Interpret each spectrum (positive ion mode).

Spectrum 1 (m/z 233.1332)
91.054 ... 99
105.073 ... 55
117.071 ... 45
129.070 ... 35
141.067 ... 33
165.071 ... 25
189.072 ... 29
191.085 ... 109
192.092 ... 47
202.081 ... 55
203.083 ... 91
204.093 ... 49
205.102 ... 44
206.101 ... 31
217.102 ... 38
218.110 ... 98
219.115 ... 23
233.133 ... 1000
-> Mass differences fit C2H4 to 205.102, C3H6 to 191.085, C5H8 to 165.071. Composition C18H17+; not identified further. A better scan would help confirm this. Retention time: 4.2 min.

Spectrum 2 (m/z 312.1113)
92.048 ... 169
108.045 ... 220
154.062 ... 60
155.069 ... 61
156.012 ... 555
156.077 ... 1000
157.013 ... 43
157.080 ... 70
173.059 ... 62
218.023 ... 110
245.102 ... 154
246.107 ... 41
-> Low-mass fragments fit 108.045 C6H6NO+, 92.048 C6H6N+. Retention time: 3.5 min.

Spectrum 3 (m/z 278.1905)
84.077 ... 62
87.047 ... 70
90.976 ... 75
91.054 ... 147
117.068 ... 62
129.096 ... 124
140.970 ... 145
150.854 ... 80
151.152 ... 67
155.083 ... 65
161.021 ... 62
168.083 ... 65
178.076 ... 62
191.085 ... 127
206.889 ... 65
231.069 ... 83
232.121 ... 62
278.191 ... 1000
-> Assigned ions: 191.085 C15H11+, 91.054 C7H7+. Composition C20H24N+; not identified further. Retention time: 10.3 min.

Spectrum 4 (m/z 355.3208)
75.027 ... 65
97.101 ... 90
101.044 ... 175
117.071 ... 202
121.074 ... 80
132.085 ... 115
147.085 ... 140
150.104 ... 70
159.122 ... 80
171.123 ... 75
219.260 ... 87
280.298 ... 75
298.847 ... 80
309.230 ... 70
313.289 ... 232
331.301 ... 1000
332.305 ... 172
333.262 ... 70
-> Composition C22H43O3+; not identified further. A better scan would help confirm this. Much of the strong signal is not assigned to this ion. Retention time: 8.3 min.

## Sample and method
Species named by the depositors: Homo sapiens
MS platform: maXis
Preparation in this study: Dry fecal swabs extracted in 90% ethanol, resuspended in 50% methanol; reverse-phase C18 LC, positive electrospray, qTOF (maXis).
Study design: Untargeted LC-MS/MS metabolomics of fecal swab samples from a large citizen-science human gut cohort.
Title: AmericanGut3K dataset
Keywords: Fecal
